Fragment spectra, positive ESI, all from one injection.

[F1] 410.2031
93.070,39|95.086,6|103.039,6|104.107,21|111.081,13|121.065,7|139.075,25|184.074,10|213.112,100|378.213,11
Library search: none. Candidate ion formulas, none certain: C17H32NO10+, score 0.21. Fragments with one fitting formula: 139.075 C8H11O2+, 121.065 C8H9O+, 111.081 C7H11O+, 104.107 C5H14NO+, 103.039 C4H7O3+, 95.086 C7H11+, 93.070 C7H9+. Commonly read as 104.107 (choline), though other structures fit. RT 214 s.

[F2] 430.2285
87.044,19 "C4H7O2+"|89.060,12 "C4H9O2+"|103.039,67 "C4H7O3+"|113.060,22 "C6H9O2+"|187.097,100 "C9H15O4+"|257.099,11|331.141,14|349.124,13|377.123,19|395.134,20
Likely formula C17H32O11 ([M+NH4]+, ion C17H36NO11+). A better scan would help confirm this. RT 222 s.

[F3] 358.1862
171.081,79 "C12H11O+"|175.075,96 "C11H11O2+"|189.091,87 "C12H13O2+"|203.070,64|217.086,87|231.102,54 "C14H15O3+"|235.097,77|245.081,74 "C14H13O4+"|277.107,100 "C15H17O5+"|309.134,51 "C16H21O6+"
Best ion formula, uncertain: C17H28NO7+. RT 506 s.

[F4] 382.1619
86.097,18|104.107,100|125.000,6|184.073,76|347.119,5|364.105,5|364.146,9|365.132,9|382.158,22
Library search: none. Candidate ion formulas, none certain: C15H29NO8P+, score 0.34; C17H24N3O7+, score 0.21; C20H25NNaO5+, score 0.11. Fragments with one fitting formula: 104.107 C5H14NO+, 86.097 C5H12N+. Commonly read as 104.107 (choline), though other structures fit. RT 139 s.

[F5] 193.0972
87.044,9 "C4H7O2+"|103.039,9|117.055,41|130.065,36 "C9H8N+"|132.045,30 "C8H6NO+"|132.081,100 "C9H10N+"|146.060,23 "C9H8NO+"|157.076,8 "C10H9N2+"|158.060,21 "C10H8NO+"|193.097,10 "C10H13N2O2+ (precursor)"
Likely formula C10H12N2O2 ([M+H]+, ion C10H13N2O2+). RT 122 s.

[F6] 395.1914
79.054,7 "C6H7+"|81.070,37 "C6H9+"|95.049,5 "C6H7O+"|95.086,61 "C7H11+"|123.080,100 "C8H11O+"|141.091,50 "C8H13O2+"|197.117,44 "C11H17O3+"|215.128,56 "C11H19O4+"|377.131,5|377.173,4
Likely formula C17H30O10 ([M+H]+, ion C17H31O10+). RT 212 s.

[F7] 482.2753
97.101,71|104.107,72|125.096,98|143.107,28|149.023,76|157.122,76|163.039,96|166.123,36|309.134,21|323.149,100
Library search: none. Candidate ion formulas, none certain: C25H40NO8+, score 0.88; C26H44NO3S2+, score 0.09. If C25H40NO8+: peaks explained: 323.149 C17H23O6+, 309.134 C16H21O6+, 166.123 C10H16NO+, 163.039 C9H7O3+, 157.122 C9H17O2+, 149.023 C8H5O3+, 143.107 C8H15O2+, 125.096 C8H13O+, 97.101 C7H13+. RT 634 s.

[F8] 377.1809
79.054,18 "C6H7+"|81.070,51 "C6H9+"|85.029,28 "C4H5O2+"|95.086,100 "C7H11+"|97.028,20 "C5H5O2+"|123.080,74 "C8H11O+"|197.117,54 "C11H17O3+"|215.128,25 "C11H19O4+"|243.087,19 "C11H15O6+"|319.136,35
Best ion formula, uncertain: C17H29O9+. RT 212 s.

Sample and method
Source given for the study: environmental samples
Mass spectrometer: Q Exactive
Study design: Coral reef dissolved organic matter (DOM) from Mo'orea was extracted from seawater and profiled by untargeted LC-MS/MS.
Setting: coral reef, Mo'orea
Material: seawater DOM (PPL extract)
Method: Q Exactive LC-MS/MS, PPL extract
Data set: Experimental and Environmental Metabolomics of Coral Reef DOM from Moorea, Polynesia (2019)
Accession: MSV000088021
